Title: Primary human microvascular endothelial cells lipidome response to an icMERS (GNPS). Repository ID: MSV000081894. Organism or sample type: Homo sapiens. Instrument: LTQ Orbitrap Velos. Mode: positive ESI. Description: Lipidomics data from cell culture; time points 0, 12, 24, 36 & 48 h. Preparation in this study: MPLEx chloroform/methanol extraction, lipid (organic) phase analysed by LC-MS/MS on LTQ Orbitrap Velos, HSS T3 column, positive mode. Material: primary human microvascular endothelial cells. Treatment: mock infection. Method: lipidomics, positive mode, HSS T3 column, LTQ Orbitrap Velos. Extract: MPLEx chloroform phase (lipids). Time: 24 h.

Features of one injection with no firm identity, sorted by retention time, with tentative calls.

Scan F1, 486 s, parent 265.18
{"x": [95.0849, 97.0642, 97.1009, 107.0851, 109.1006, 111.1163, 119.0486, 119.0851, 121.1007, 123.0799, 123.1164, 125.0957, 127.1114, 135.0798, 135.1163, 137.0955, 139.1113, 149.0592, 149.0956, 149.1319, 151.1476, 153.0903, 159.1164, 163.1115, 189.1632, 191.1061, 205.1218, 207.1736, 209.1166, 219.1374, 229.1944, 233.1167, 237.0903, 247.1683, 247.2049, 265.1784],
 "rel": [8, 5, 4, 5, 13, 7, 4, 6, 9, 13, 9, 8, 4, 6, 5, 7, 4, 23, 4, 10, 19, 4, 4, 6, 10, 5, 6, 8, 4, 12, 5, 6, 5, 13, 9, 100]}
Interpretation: Low-mass fragments fit 163.1115 C11H15O+, 159.1164 C12H15+, 151.1476 C11H19+, 149.1319 C11H17+, 149.0956 C10H13O+, 139.1113 C9H15O+, 137.0955 C9H13O+, 135.1163 C10H15+, 127.1114 C8H15O+, 125.0957 C8H13O+, 123.1164 C9H15+, 123.0799 C8H11O+, 121.1007 C9H13+, 119.0851 C9H11+, 111.1163 C8H15+, 109.1006 C8H13+, 107.0851 C8H11+, 97.1009 C7H13+, 95.0849 C7H11+.

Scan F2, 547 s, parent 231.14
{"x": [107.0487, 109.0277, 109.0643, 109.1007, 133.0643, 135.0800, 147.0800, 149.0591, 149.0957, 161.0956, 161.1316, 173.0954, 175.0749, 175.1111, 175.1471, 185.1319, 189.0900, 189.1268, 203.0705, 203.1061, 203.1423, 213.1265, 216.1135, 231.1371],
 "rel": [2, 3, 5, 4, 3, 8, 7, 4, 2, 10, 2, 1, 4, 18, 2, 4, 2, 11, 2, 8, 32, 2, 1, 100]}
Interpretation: Low-mass fragments fit 109.1007 C8H13+.

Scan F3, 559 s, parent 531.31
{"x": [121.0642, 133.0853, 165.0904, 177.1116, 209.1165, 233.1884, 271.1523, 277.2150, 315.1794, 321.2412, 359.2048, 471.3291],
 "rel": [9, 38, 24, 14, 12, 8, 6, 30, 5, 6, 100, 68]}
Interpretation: Low-mass fragments fit 133.0853 C6H13O3+, 121.0642 C8H9O+. Possible markers: 133.0853 (polyethylene glycol unit).

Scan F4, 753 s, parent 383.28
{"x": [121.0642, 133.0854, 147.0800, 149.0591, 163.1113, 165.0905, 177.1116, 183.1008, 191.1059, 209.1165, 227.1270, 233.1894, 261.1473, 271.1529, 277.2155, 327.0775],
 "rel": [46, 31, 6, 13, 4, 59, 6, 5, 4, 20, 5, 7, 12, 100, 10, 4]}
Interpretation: Low-mass fragments fit 133.0854 C6H13O3+, 121.0642 C8H9O+. Possible markers: 133.0854 (polyethylene glycol unit).

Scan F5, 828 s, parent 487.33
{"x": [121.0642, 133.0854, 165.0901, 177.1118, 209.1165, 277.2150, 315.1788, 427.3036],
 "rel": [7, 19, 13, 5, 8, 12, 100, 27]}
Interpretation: Low-mass fragments fit 133.0854 C6H13O3+, 121.0642 C8H9O+. Possible markers: 133.0854 (polyethylene glycol unit).

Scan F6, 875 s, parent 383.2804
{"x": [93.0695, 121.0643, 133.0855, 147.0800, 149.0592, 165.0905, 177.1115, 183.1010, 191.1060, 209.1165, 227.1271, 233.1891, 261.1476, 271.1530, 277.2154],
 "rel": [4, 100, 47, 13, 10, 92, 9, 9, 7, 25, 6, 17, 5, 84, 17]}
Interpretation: Low-mass fragments fit 133.0855 C6H13O3+, 121.0643 C8H9O+. Possible markers: 133.0855 (polyethylene glycol unit).

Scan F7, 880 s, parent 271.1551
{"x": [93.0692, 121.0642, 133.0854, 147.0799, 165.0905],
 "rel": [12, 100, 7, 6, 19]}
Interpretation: Low-mass fragments fit 133.0854 C6H13O3+, 121.0642 C8H9O+, 93.0692 C7H9+.

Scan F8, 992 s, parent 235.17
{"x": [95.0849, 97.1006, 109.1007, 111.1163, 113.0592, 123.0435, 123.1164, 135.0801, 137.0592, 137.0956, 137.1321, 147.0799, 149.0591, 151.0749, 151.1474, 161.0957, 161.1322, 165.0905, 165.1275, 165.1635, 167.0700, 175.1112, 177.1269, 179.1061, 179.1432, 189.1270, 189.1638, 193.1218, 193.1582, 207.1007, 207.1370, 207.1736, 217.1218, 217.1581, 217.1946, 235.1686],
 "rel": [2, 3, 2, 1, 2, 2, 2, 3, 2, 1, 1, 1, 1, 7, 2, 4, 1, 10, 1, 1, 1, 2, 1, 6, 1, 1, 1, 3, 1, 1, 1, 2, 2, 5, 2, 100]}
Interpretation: Low-mass fragments fit 165.1635 C12H21+, 165.1275 C11H17O+, 161.1322 C12H17+, 151.1474 C11H19+, 137.1321 C10H17+, 137.0956 C9H13O+, 135.0801 C9H11O+, 123.1164 C9H15+, 123.0435 C7H7O2+, 113.0592 C6H9O2+, 111.1163 C8H15+, 109.1007 C8H13+, 97.1006 C7H13+, 95.0849 C7H11+.

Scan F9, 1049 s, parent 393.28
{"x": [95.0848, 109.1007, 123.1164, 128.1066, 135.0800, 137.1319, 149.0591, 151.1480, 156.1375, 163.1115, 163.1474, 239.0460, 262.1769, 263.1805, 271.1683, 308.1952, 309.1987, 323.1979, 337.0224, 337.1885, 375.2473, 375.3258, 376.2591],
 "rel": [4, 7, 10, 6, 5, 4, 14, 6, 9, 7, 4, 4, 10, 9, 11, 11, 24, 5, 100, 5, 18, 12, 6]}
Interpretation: Low-mass fragments fit 163.1115 C11H15O+, 151.1480 C11H19+, 128.1066 C7H14NO+, 123.1164 C9H15+, 109.1007 C8H13+.

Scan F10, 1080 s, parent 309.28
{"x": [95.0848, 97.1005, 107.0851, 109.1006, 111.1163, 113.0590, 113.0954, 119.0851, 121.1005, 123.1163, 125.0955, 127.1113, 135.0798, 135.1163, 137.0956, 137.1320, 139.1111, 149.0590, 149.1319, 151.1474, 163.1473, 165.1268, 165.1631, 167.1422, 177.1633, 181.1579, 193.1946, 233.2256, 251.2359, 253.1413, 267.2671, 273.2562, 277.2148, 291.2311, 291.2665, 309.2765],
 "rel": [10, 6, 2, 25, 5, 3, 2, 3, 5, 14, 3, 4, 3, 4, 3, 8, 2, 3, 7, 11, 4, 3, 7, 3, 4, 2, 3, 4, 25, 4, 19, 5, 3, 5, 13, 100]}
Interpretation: Low-mass fragments fit 165.1631 C12H21+, 165.1268 C11H17O+, 151.1474 C11H19+, 149.1319 C11H17+, 137.1320 C10H17+, 137.0956 C9H13O+, 135.1163 C10H15+, 127.1113 C8H15O+, 123.1163 C9H15+, 121.1005 C9H13+, 111.1163 C8H15+, 109.1006 C8H13+, 107.0851 C8H11+, 97.1005 C7H13+, 95.0848 C7H11+.

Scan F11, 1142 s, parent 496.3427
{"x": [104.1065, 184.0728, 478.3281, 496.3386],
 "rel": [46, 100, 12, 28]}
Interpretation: Low-mass fragments fit 104.1065 C5H14NO+. Possible markers: 104.1065 (choline).

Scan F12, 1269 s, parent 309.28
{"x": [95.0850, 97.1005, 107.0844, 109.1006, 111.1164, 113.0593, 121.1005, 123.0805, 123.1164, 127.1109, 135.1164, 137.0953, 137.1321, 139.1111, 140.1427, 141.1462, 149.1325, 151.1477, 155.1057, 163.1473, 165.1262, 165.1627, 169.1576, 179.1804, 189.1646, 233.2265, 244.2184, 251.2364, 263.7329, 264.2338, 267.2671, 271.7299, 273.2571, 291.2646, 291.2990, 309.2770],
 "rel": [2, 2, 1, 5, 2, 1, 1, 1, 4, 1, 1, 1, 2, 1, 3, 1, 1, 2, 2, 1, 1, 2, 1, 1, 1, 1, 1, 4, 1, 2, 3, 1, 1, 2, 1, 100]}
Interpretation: Low-mass fragments fit 163.1473 C12H19+, 151.1477 C11H19+, 149.1325 C11H17+, 137.1321 C10H17+, 135.1164 C10H15+, 123.1164 C9H15+, 123.0805 C8H11O+, 121.1005 C9H13+, 113.0593 C6H9O2+, 111.1164 C8H15+, 109.1006 C8H13+, 107.0844 C8H11+, 97.1005 C7H13+, 95.0850 C7H11+.

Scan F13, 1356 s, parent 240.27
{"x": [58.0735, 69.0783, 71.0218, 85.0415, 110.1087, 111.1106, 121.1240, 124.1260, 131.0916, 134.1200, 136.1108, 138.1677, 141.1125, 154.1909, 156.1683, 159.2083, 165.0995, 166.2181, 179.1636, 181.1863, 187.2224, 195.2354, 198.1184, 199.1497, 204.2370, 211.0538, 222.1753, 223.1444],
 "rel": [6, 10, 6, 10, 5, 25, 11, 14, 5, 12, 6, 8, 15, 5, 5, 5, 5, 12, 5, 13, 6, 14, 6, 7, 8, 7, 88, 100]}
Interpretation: Unassigned.

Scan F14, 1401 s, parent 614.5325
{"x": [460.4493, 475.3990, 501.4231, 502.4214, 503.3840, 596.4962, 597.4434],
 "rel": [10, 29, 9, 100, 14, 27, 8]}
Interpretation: No confident match or formula.

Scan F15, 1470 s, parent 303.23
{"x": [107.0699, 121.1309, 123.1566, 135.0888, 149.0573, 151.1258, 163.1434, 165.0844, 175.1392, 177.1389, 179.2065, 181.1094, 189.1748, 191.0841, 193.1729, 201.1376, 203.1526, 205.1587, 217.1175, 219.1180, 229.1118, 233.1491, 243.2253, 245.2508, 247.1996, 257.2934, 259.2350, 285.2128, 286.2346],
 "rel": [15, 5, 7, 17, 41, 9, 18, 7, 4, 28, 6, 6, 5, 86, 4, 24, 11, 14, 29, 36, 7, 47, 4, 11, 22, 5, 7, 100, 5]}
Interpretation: No annotation.

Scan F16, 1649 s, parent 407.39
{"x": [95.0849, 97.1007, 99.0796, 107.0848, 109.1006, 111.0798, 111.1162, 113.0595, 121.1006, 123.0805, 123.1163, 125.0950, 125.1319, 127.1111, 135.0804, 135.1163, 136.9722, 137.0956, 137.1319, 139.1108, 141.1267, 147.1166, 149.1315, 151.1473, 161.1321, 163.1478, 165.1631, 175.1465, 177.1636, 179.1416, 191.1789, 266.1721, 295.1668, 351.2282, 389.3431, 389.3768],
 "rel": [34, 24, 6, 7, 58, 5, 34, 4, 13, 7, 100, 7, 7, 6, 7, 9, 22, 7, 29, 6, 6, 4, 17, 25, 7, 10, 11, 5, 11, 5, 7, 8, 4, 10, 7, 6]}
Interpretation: Low-mass fragments fit 165.1631 C12H21+, 163.1478 C12H19+, 161.1321 C12H17+, 151.1473 C11H19+, 149.1315 C11H17+, 141.1267 C9H17O+, 137.1319 C10H17+, 137.0956 C9H13O+, 135.1163 C10H15+, 135.0804 C9H11O+, 125.1319 C9H17+, 123.1163 C9H15+, 123.0805 C8H11O+, 121.1006 C9H13+, 111.1162 C8H15+, 109.1006 C8H13+, 107.0848 C8H11+, 97.1007 C7H13+, 95.0849 C7H11+.
